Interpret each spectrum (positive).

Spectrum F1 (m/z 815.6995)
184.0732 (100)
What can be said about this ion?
Likely formula C47H95N2O6P ([M+H]+, ion C47H96N2O6P+). Retention 9.1 min. Energy setting: 23.
Peak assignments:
- 184.0732 C5H15NO4P+

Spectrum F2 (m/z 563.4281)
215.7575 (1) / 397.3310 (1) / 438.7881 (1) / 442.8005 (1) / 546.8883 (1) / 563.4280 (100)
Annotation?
Best ion formula, uncertain: C32H60NaO6+. A better scan would help confirm this. Retention 9.2 min. Energy setting: 23.

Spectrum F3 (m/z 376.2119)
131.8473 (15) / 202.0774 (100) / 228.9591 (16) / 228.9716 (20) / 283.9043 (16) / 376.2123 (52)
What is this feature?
Tentatively Bisphenol A (2,3-dihydroxypropyl) glycidyl ether, CC(C)(c1ccc(OCC(O)CO)cc1)c1ccc(OCC2CO2)cc1 (C21H26O5, [M+NH4]+). A better scan would help confirm this. Retention 9.2 min. Energy setting: 23.
Peak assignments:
- 376.2123 precursor
- 202.0774 C16H10+•
Possible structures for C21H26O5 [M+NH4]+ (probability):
- Bisphenol A (2,3-dihydroxypropyl) glycidyl ether, CC(C)(c1ccc(OCC(O)CO)cc1)c1ccc(OCC2CO2)cc1 (0.53)
- not listed (0.47)

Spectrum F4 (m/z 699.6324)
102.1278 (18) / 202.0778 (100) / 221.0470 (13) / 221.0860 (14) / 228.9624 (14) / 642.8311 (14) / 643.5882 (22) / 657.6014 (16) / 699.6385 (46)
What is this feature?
Best ion formula, uncertain: C42H84NO6+. What was isolated is the M+1 isotope of that ion. Retention 9.2 min. Energy setting: 23.

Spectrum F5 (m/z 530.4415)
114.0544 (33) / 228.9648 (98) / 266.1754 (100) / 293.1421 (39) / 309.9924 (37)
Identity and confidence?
Best ion formula, uncertain: C30H60NO6+. Retention 9.2 min. Energy setting: 23.

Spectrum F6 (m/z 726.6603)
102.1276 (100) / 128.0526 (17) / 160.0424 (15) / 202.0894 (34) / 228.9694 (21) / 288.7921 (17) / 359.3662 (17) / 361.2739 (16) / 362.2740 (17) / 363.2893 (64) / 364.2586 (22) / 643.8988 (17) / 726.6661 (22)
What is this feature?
Best ion formula, uncertain: C44H88NO6+. A better scan would help confirm this. Retention 9.2 min. Energy setting: 23.
Peak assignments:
- 726.6661 precursor
- 363.2893 C23H39O3+
- 361.2739 C23H37O3+
- 359.3662 C26H47+
- 102.1276 C6H16N+

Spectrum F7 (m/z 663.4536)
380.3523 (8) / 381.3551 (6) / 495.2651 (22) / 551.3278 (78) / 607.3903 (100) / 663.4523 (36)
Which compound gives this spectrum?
Likely Tris(2,4-di-tert-butylphenyl)phosphate, CC(C)(C)c1ccc(OP(=O)(Oc2ccc(C(C)(C)C)cc2C(C)(C)C)Oc2ccc(C(C)(C)C)cc2C(C)(C)C)c(C(C)(C)C)c1 (C42H63O4P, [M+H]+). Likely class: Organic phosphoric acids and derivatives. Retention 9.2 min. Energy setting: 23.
Peak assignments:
- 663.4523 precursor
- 607.3903 C38H56O4P+ (C4H8 lost)
- 551.3278 C34H48O4P+
- 495.2651 C30H40O4P+
Possible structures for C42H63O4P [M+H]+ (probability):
- Tris(2,4-di-tert-butylphenyl)phosphate, CC(C)(C)c1ccc(OP(=O)(Oc2ccc(C(C)(C)C)cc2C(C)(C)C)Oc2ccc(C(C)(C)C)cc2C(C)(C)C)c(C(C)(C)C)c1 (0.78)
- not listed (0.22)

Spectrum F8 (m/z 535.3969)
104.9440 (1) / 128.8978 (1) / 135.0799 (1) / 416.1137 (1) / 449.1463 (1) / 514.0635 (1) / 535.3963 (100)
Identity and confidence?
Best ion formula, uncertain: C30H56NaO6+. Another ion of the same compound would help confirm this. Retention 9.2 min. Energy setting: 23.

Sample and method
Source: Homo sapiens
Mass spectrometer: Thermo Orbitrap Exploris 240
Preparation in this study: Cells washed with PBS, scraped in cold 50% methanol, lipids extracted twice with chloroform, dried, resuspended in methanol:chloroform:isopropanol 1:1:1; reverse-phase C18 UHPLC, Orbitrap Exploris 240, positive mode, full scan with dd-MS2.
Strain: HFF-hTERT fibroblasts
Time: 72 hours post infection
Treatment: HCMV infection (TB40/E-GFP)
Material: cultured fibroblast cells
Sample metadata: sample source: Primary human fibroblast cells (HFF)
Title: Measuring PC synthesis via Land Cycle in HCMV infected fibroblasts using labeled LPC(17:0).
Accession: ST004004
